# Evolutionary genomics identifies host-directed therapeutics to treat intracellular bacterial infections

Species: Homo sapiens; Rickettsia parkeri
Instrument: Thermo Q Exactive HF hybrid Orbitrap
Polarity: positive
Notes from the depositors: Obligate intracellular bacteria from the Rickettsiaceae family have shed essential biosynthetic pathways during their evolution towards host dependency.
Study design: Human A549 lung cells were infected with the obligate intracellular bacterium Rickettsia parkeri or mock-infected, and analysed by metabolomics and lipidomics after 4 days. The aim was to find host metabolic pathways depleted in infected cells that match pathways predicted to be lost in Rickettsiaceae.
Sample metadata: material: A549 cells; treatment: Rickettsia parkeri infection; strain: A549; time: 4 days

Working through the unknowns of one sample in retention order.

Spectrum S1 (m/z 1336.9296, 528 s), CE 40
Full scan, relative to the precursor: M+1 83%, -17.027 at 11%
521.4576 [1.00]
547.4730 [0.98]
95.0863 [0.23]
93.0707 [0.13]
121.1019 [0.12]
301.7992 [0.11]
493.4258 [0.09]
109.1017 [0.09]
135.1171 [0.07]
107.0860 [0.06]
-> Low-mass fragments fit 135.1171 C10H15+, 121.1019 C9H13+, 109.1017 C8H13+, 107.0860 C8H11+, 95.0863 C7H11+, 93.0707 C7H9+.

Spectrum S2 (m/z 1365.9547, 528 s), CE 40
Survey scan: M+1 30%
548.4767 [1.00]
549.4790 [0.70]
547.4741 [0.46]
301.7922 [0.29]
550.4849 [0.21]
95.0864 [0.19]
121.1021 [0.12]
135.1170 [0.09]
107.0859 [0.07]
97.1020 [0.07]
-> Low-mass fragments fit 121.1021 C9H13+, 107.0859 C8H11+, 97.1020 C7H13+, 95.0864 C7H11+.

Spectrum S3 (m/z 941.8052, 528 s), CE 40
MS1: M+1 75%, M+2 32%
184.0738 [1.00] [C5H15NO4P+]
86.0973 [0.25] [C5H12N+]
125.0003 [0.21] [C2H6O4P+]
-> Best ion formula, uncertain: C55H110N2O7P+. Confidence 0.72.

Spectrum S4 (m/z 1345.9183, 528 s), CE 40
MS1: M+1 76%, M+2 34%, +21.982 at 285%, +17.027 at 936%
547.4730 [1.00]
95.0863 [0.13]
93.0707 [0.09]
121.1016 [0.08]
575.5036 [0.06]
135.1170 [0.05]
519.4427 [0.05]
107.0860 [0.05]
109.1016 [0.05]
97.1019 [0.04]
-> Best ion formula, uncertain: C73H135O17P2+. Some main peaks are unassigned, so the spectrum may be mixed.

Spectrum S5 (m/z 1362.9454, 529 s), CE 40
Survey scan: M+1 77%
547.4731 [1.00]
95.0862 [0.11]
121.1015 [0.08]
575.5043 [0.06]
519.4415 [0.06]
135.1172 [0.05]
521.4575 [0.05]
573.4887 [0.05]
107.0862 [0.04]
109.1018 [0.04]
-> Low-mass fragments fit 135.1172 C10H15+, 121.1015 C9H13+, 95.0862 C7H11+.

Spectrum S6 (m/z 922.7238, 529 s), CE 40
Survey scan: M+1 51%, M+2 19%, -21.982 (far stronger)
146.9821 [1.00] [C2H5NaO4P+]
102.1283 [0.89] [C6H16N+]
86.0972 [0.80] [C5H12N+]
922.7288 [0.65] [C52H102NNaO8P+ precursor]
739.6574 [0.51]
863.6541 [0.46] [C49H93NaO8P+]
71.0738 [0.23]
81.0710 [0.22] [C6H9+]
85.1021 [0.21] [C6H13+]
95.0865 [0.19] [C7H11+]
-> Likely the lipid PC 44:1 (C52H102NO8P, [M+Na]+). Confidence 0.80.

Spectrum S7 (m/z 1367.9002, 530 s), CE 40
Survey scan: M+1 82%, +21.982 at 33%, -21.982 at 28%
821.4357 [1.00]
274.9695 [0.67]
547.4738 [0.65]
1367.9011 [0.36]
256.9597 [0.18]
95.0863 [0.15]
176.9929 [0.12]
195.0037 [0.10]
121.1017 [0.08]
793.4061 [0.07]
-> Best ion formula, uncertain: C73H134NaO17P2+. Some main peaks are unassigned, so the spectrum may be mixed.

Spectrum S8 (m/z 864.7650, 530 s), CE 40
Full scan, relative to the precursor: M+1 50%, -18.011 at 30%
81.0708 [1.00] [C6H9+]
95.0863 [0.91] [C7H11+]
575.5029 [0.87]
69.0707 [0.81] [C5H9+]
301.7943 [0.62]
83.0865 [0.55] [C6H11+]
67.0552 [0.53] [C5H7+]
93.0709 [0.50] [C7H9+]
109.1023 [0.42] [C8H13+]
547.4721 [0.40]
-> C53H102NO7+; most likely C53H98O7 as [M+NH4]+. No structure assigned. Confidence 0.91.

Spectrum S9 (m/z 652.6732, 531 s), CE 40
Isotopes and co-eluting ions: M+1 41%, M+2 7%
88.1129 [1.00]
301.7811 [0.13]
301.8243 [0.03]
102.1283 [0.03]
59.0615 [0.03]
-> Low-mass fragments fit 88.1129 C5H14N+. Ranked ion formulas (unconfirmed): C41H86N3O2+ 0.12.

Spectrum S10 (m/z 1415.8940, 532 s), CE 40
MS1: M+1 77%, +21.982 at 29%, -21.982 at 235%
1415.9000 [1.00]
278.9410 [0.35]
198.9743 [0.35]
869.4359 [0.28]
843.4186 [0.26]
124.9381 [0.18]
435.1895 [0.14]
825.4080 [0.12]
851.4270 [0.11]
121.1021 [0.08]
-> Low-mass fragments fit 121.1021 C9H13+.

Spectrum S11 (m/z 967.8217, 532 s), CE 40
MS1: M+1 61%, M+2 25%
184.0737 [1.00] [C5H15NO4P+]
86.0973 [0.26] [C5H12N+]
125.0002 [0.19] [C2H6O4P+]
98.9848 [0.04] [H4O4P+]
301.7839 [0.04]
71.0739 [0.03]
-> Best ion formula, uncertain: C57H112N2O7P+. Confidence 0.60.

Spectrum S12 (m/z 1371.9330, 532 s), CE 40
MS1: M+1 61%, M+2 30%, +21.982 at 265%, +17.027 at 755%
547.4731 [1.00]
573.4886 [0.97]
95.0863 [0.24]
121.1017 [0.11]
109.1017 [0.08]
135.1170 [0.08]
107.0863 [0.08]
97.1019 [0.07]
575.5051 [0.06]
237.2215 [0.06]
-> Best ion formula, uncertain: C75H137O17P2+. This ion alone may not settle the call. Some main peaks are unassigned, so the spectrum may be mixed.

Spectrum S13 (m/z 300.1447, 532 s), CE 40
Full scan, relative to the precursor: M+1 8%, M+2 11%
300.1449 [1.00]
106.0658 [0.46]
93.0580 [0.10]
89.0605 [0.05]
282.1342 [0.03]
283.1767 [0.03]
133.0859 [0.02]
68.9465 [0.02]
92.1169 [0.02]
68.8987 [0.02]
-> Ranked ion formulas (unconfirmed): C14H22NO6+ 0.77. Top candidate: [M+H]+ of C14H21NO6. If C14H22NO6+: main product ions: 133.0859 C6H13O3+, 106.0658 C7H8N+, 89.0605 C4H9O2+.

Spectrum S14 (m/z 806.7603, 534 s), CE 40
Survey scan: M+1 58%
102.1284 [1.00]
85.1020 [0.29] [C6H13+]
57.0708 [0.04] [C4H9+]
301.7968 [0.04]
74.0975 [0.03]
-> Best ion formula, uncertain: C51H100NO5+. Confidence 0.81.

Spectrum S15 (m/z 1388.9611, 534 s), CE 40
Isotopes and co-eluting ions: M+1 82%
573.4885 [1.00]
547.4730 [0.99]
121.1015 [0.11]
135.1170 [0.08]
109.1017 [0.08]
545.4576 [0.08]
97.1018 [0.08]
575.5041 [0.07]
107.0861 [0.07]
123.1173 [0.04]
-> Best ion formula, uncertain: C75H140NO17P2+. This ion alone may not settle the call. Some main peaks are unassigned, so the spectrum may be mixed.

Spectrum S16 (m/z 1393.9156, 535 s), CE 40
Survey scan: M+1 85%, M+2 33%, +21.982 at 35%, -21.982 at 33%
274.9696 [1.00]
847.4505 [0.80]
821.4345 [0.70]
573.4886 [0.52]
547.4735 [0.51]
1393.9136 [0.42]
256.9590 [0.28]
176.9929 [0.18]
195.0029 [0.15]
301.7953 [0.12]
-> A weak lead: CL 66:5, C75H136O17P2, [M+Na]+. Some main peaks are unassigned, so the spectrum may be mixed.

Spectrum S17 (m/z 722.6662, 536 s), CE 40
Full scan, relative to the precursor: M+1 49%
339.2896 [1.00]
69.0707 [0.99] [C5H9+]
311.2583 [0.91]
423.3836 [0.85]
55.0551 [0.79] [C4H7+]
687.6288 [0.78]
81.0707 [0.76] [C6H9+]
451.4153 [0.75]
83.0863 [0.71] [C6H11+]
95.0862 [0.66] [C7H11+]
-> Ion formula C45H88NO5+; adduct and structure open. Confidence 0.98.

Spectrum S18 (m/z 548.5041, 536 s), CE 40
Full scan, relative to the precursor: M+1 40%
107.0497 [1.00] [C7H7O+]
149.0600 [0.53] [C9H9O2+]
301.7854 [0.22]
167.0701 [0.22]
163.1122 [0.14] [C11H15O+]
57.0710 [0.13] [C4H9+]
419.3511 [0.09]
74.0974 [0.08]
71.0864 [0.06] [C5H11+]
67.0553 [0.05] [C5H7+]
-> [M+NH4]+ of C35H62O3; probably Irganox 1076, CCCCCCCCCCCCCCCCCCOC(=O)CCc1cc(C(C)(C)C)c(O)c(C(C)(C)C)c1 or a near isomer. Confidence 0.76.
Chance of each structure for C35H62O3 [M+NH4]+: Irganox 1076, CCCCCCCCCCCCCCCCCCOC(=O)CCc1cc(C(C)(C)C)c(O)c(C(C)(C)C)c1, p=76% | something else, p=24%

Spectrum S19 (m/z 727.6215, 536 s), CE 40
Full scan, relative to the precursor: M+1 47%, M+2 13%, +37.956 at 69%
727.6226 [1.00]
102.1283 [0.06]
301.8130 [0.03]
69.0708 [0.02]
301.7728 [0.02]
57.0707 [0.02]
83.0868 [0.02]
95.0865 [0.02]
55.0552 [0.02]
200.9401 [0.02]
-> Ion formula C45H84NaO5+; adduct and structure open. This ion alone may not settle the call.

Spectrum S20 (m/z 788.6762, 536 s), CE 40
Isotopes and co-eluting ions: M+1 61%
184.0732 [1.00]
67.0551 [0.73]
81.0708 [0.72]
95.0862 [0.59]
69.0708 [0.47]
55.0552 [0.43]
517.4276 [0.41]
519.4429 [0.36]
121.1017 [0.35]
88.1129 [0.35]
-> Low-mass fragments fit 121.1017 C9H13+, 95.0862 C7H11+, 88.1129 C5H14N+, 81.0708 C6H9+, 69.0708 C5H9+, 67.0551 C5H7+.

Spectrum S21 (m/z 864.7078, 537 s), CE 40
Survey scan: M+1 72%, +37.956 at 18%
519.4420 [1.00]
67.0552 [0.62] [C5H7+]
81.0708 [0.56] [C6H9+]
95.0862 [0.47] [C7H11+]
69.0707 [0.42] [C5H9+]
93.0706 [0.39] [C7H9+]
79.0551 [0.39] [C6H7+]
121.1016 [0.34] [C9H13+]
91.0550 [0.32] [C7H7+]
83.0863 [0.32] [C6H11+]
-> Ion formula C55H94NO6+; adduct and structure open. Class: Glycerolipids. Confidence 0.93.

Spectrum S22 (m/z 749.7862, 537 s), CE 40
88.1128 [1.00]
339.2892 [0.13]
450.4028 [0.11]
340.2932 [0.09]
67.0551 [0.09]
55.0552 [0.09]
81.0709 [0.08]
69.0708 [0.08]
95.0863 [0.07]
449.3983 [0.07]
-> Ranked ion formulas (unconfirmed): C49H101N2O2+ 0.64. If C49H101N2O2+: peaks explained: 95.0863 C7H11+, 88.1128 C5H14N+, 81.0709 C6H9+, 69.0708 C5H9+, 67.0551 C5H7+, 55.0552 C4H7+. The spectrum may be mixed.

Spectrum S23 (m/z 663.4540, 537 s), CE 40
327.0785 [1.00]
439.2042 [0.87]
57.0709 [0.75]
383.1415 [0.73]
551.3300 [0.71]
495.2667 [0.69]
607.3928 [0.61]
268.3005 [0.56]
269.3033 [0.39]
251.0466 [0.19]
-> Not annotated. The spectrum may be mixed.

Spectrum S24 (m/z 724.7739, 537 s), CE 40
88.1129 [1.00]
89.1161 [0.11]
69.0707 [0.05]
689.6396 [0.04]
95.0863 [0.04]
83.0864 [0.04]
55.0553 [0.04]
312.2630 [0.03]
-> Low-mass fragments fit 88.1129 C5H14N+, 69.0707 C5H9+. The spectrum may be mixed.

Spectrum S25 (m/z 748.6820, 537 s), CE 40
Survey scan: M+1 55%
339.2898 [1.00]
449.3998 [0.67]
81.0707 [0.43] [C6H9+]
69.0708 [0.40] [C5H9+]
95.0863 [0.39] [C7H11+]
67.0551 [0.35] [C5H7+]
55.0552 [0.32] [C4H7+]
713.6438 [0.29]
83.0864 [0.25] [C6H11+]
97.1018 [0.17] [C7H13+]
-> Ion formula C47H90NO5+; adduct and structure open. Confidence 0.97.

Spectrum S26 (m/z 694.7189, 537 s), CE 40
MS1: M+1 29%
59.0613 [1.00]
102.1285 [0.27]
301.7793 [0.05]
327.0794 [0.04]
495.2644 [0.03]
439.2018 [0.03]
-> Low-mass fragments fit 102.1285 C6H16N+, 59.0613 C2H7N2+. Ranked ion formulas (unconfirmed): C44H92N3O2+ 0.43.

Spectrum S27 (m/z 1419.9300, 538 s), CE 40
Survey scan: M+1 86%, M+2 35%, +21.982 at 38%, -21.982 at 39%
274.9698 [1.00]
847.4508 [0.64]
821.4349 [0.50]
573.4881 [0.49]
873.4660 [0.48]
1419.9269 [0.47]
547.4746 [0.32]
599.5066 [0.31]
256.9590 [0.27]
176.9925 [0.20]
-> Best ion formula, uncertain: C77H138NaO17P2+. Some main peaks are unassigned, so the spectrum may be mixed.

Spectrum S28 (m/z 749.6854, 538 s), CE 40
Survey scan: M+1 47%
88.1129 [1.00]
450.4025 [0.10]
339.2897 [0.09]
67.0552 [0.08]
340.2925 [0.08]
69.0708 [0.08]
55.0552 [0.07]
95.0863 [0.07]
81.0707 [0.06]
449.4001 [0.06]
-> Ion formula C47H90NO5+; adduct and structure open. The selected precursor is its M+1 isotope peak. Confidence 0.95.

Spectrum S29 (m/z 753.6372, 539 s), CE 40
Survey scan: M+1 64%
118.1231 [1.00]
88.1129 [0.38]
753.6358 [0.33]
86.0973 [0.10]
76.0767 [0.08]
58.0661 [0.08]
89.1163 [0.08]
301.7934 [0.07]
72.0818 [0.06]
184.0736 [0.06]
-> Ion formula C47H86NaO5+; adduct and structure open. This ion alone may not settle the call. Some main peaks are unassigned, so the spectrum may be mixed.

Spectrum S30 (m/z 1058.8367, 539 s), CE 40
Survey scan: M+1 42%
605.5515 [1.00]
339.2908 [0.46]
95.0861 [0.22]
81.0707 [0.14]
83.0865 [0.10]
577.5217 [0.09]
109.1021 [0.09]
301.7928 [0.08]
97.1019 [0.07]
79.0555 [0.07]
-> Low-mass fragments fit 109.1021 C8H13+, 97.1019 C7H13+, 95.0861 C7H11+, 83.0865 C6H11+, 81.0707 C6H9+.

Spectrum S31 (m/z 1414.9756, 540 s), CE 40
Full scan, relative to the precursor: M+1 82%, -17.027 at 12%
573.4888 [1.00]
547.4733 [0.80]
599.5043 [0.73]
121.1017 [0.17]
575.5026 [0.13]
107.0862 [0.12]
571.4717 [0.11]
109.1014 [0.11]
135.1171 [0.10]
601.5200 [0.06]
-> Best ion formula, uncertain: C77H142NO17P2+. Some main peaks are unassigned, so the spectrum may be mixed.

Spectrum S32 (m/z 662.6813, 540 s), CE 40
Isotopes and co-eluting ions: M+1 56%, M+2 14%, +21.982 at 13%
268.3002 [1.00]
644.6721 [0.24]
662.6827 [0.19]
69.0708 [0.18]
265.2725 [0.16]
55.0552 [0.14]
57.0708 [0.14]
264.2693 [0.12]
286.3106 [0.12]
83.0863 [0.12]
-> Ion formula C44H88NO2+; adduct and structure open.

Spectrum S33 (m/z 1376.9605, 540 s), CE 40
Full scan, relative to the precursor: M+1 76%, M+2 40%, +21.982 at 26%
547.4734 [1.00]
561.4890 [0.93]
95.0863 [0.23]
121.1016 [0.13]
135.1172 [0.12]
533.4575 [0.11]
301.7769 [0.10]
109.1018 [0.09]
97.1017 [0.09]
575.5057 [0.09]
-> Low-mass fragments fit 135.1172 C10H15+, 121.1016 C9H13+, 109.1018 C8H13+, 97.1017 C7H13+, 95.0863 C7H11+.

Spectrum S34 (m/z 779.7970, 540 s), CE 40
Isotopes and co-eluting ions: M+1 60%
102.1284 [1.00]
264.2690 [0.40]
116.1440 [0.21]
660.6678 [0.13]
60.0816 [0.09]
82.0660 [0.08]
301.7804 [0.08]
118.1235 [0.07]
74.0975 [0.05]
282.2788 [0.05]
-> Low-mass fragments fit 118.1235 C6H16NO+, 116.1440 C7H18N+, 102.1284 C6H16N+, 82.0660 C5H8N+, 60.0816 C3H10N+.
